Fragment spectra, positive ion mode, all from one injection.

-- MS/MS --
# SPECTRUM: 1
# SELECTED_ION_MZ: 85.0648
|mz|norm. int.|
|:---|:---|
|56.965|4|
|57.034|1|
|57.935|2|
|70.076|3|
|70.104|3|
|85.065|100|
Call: Tentative composition C5H9O+.

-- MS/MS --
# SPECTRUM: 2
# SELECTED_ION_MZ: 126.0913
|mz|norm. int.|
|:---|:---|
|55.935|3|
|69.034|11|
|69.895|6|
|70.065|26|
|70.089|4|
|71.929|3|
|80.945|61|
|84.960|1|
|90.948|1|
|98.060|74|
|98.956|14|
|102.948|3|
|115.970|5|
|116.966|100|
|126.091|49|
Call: Ion formula C7H12NO+; adduct and structure open. Much of the strong signal is not assigned to this ion.

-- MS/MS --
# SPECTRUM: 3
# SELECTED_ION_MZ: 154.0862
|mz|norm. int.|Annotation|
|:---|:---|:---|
|55.055|1||
|55.935|3||
|58.065|4|C3H8N+ (loss of C5H4O2)|
|69.034|25|C4H5O+ (loss of C4H7NO)|
|80.945|2||
|98.060|2||
|98.096|6|C6H12N+ (loss of C2O2)|
|116.966|4||
|126.091|100|C7H12NO+ (loss of CO)|
|130.982|10||
Call: Likely Levetiracetam acid, CCC(C(=O)O)N1CCCC1=O (C8H13NO3, [M+H-H2O]+). Likely class: Carboxylic acids and derivatives.
Chance of each structure for C8H13NO3 [M+H-H2O]+: Levetiracetam acid, CCC(C(=O)O)N1CCCC1=O (0.87); 1-(2-oxopyrrolidin-1-yl)propyl formate, CCC(OC=O)N1CCCC1=O (0.04); none of these (0.09)

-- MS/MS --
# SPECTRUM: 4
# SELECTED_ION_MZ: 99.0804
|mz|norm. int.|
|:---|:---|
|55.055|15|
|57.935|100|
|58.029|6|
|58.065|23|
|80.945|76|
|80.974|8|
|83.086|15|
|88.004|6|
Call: Ion C6H11O+, likely [M+H]+ of C6H10O; structure open.

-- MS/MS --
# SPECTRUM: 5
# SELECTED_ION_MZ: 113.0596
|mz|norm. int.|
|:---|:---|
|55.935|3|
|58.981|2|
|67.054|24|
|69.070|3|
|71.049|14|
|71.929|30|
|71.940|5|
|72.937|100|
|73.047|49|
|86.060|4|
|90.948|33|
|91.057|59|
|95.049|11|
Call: Ion C6H9O2+, likely [M+H]+ of C6H8O2; structure open. Much of the strong signal is not assigned to this ion.

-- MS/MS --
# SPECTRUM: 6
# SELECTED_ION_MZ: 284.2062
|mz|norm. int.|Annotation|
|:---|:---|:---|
|56.043|2||
|89.060|100|C4H9O2+ (loss of C8H21NO4)|
|133.086|49|C6H13O3+ (loss of C6H17NO3)|
|177.112|6||
|194.118|30||
|195.122|2||
|196.045|2||
|239.149|11|C10H23O6+ (loss of C2H7N)|
|254.153|2||
|274.881|2||
Call: [M+NH4]+ of C12H26O6; best candidate, uncertain: 3,6,9,12,15-Pentaoxaheptadecan-1-ol, CCOCCOCCOCCOCCOCCO. Likely class: Organooxygen compounds.
Chance of each structure for C12H26O6 [M+NH4]+: 3,6,9,12,15-Pentaoxaheptadecan-1-ol, CCOCCOCCOCCOCCOCCO (0.52); none of these (0.48)

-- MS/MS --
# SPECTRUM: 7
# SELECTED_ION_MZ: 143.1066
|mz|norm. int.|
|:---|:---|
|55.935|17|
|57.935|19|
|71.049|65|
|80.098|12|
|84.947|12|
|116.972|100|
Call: Tentative composition C8H15O2+. Much of the strong signal is not assigned to this ion.

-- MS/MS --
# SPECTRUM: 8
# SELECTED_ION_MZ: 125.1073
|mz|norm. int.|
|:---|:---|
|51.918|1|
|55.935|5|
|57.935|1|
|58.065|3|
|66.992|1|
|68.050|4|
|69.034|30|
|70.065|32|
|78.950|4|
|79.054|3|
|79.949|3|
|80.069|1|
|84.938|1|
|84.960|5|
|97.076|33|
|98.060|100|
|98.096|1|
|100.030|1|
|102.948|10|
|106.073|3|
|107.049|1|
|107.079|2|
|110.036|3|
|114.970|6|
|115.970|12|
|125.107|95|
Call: Ion formula C7H13N2+; adduct and structure open.

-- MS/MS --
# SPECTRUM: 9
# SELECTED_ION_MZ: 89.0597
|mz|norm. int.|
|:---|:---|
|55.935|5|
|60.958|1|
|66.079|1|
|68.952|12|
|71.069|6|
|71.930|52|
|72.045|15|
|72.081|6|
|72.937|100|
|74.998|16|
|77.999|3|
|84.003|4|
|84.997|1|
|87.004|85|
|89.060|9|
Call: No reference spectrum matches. Formula: undetermined.

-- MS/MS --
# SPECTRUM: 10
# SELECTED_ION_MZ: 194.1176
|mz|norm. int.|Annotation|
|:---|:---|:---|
|55.935|1||
|58.065|19|C3H8N+ (loss of C8H8O2)|
|70.065|19|C4H8N+ (loss of C7H8O2)|
|79.054|4|C6H7+ (loss of C5H9NO2)|
|82.933|4||
|89.060|3||
|91.054|2||
|93.071|1||
|95.049|4|C6H7O+ (loss of C5H9NO)|
|98.060|10|C5H8NO+ (loss of C6H8O)|
|107.049|41|C7H7O+ (loss of C4H9NO)|
|110.071|5||
|114.971|1||
|116.966|3||
|118.955|3||
|119.073|4||
|123.068|2||
|128.987|3||
|129.985|2||
|135.044|70|C8H7O2+ (loss of C3H9N)|
|138.066|35||
|142.980|2||
|148.112|11|C10H14N+ (loss of CH2O2)|
|151.097|1||
|170.915|3||
|176.107|14|C11H14NO+ (loss of H2O)|
|188.925|8||
|194.117|100|C11H16NO2+ (precursor)|
Call: Ion C11H16NO2+, likely [M+H]+ of C11H15NO2; structure open.

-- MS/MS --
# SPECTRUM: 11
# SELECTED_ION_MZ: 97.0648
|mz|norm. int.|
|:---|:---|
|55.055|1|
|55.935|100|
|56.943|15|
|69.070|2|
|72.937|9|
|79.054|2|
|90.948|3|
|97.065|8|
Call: Tentative composition C6H9O+. The call may need more than this one scan. Much of the strong signal is not assigned to this ion.

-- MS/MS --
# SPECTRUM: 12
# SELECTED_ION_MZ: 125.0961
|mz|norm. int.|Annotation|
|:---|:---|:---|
|55.055|36|C4H7+ (loss of C4H6O)|
|55.935|32||
|57.935|11||
|69.034|38|C4H5O+ (loss of C4H8)|
|78.950|7||
|79.054|60|C6H7+ (loss of C2H6O)|
|79.949|38||
|81.070|32|C6H9+ (loss of C2H4O)|
|83.049|91|C5H7O+ (loss of C3H6)|
|83.929|8||
|84.938|7||
|84.960|23||
|91.054|41|C7H7+ (loss of CH6O)|
|92.063|7||
|97.960|8||
|98.108|8||
|100.958|7||
|102.949|37||
|107.086|82|C8H11+ (loss of H2O)|
|110.037|7||
|114.971|100||
|115.970|65||
|125.096|83|C8H13O+ (precursor)|
Call: Ion formula C8H13O+; adduct and structure open.

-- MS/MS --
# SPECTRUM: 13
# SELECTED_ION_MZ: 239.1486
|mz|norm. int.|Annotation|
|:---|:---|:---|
|89.060|100|C4H9O2+ (loss of C6H14O4)|
|107.071|2||
|133.086|17|C6H13O3+ (loss of C4H10O3)|
|194.118|4||
|195.087|2||
|195.123|2||
Call: Likely pentaethylene glycol, OCCOCCOCCOCCOCCO (C10H22O6, [M+H]+). Likely class: Organooxygen compounds.
Chance of each structure for C10H22O6 [M+H]+: pentaethylene glycol, OCCOCCOCCOCCOCCO (0.89); none of these (0.11)

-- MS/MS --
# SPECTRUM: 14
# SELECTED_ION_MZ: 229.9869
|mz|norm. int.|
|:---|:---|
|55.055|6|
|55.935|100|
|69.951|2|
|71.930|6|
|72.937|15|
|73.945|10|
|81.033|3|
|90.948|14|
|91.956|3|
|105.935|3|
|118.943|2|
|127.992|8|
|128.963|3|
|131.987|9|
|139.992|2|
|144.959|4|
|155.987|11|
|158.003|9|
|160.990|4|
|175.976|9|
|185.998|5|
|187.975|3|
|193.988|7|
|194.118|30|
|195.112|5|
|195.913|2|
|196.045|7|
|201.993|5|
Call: Likely iron adduct ion: FeC7H10O5+.

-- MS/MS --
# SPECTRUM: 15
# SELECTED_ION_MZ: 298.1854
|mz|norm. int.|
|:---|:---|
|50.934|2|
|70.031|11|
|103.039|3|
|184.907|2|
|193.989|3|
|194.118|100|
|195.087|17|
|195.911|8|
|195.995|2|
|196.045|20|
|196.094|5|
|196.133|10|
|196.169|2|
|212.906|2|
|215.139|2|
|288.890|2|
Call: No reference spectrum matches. Tentative formulas, best first: C12H28NO7+ 0.47.

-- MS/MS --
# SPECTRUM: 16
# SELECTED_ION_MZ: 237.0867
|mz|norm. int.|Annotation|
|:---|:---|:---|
|55.935|19||
|74.024|8|C2H4NO2+ (loss of C9H9NO2)|
|80.945|7||
|91.054|23|C7H7+ (loss of C4H6N2O4)|
|94.065|32|C6H8N+ (loss of C5H5NO4)|
|99.008|6|C4H3O3+ (loss of C7H10N2O)|
|104.050|7|C7H6N+ (loss of C4H7NO4)|
|107.073|8||
|116.966|22||
|118.065|63|C8H8N+ (loss of C3H5NO4)|
|120.044|18|C7H6NO+ (loss of C4H7NO3)|
|132.044|21|C8H6NO+ (loss of C3H7NO3)|
|136.076|50|C8H10NO+ (loss of C3H3NO3)|
|146.060|99|C9H8NO+ (loss of C2H5NO3)|
|150.055|21|C8H8NO2+ (loss of C3H5NO2)|
|169.933|10||
|174.055|44|C10H8NO2+ (loss of CH5NO2)|
|192.066|22|C10H10NO3+ (loss of CH3NO)|
|194.117|100||
|195.015|8||
|195.104|5||
|195.912|6||
|196.045|16||
|196.133|6||
|202.050|8|C11H8NO3+ (loss of H2O + NH3)|
|213.025|8||
|213.923|18||
|220.133|7||
Call: [M+H]+ of C11H12N2O4; best candidate, uncertain: Formylkynurenine, NC(CC(=O)c1ccccc1NC=O)C(=O)O. Likely class: Organooxygen compounds.
Chance of each structure for C11H12N2O4 [M+H]+: Formylkynurenine, NC(CC(=O)c1ccccc1NC=O)C(=O)O (0.56); 4-(2-aminophenyl)-2-formamido-4-oxobutanoic acid, Nc1ccccc1C(=O)CC(NC=O)C(=O)O (0.03); none of these (0.41)

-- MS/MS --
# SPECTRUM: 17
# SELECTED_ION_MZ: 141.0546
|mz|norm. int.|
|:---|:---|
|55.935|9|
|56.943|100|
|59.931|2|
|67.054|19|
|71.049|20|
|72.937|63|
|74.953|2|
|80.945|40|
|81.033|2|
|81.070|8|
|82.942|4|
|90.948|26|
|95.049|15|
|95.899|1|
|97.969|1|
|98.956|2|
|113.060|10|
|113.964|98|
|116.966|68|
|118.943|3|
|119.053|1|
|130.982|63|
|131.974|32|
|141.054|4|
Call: Tentative composition C7H9O3+. The call may need more than this one scan. Much of the strong signal is not assigned to this ion.

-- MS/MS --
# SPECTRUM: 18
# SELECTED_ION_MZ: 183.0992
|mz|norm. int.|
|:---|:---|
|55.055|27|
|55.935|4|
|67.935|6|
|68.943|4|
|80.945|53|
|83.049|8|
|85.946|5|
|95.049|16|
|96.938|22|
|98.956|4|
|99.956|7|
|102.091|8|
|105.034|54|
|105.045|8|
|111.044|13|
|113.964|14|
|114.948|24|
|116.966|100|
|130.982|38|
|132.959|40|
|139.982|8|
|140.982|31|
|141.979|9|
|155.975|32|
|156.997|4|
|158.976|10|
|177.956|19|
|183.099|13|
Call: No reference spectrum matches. Formula: undetermined. Low-mass fragments fit 111.044 C6H7O2+, 102.091 C5H12NO+, 55.055 C4H7+.

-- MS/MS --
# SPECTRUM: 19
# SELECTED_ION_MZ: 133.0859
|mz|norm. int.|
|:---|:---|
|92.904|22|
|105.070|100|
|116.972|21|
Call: Ion C6H13O3+, likely [M+H]+ of C6H12O3; structure open. Much of the strong signal is not assigned to this ion.
